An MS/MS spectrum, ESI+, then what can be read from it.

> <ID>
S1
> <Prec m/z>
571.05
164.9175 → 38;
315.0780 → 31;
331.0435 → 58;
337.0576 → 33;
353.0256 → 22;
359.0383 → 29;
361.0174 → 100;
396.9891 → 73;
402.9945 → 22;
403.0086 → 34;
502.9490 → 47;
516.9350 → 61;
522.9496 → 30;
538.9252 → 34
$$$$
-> Likely inorganic or metal-containing ion. This scan alone may not settle the call. Estimated probability 0.78. Eluted at 104 s.

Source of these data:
Species named by the depositors: Water
Sample metadata: material: drinking water passive sampler extract; method: pre-defined method, reversed-phase LC-HRMS
Tags: Network
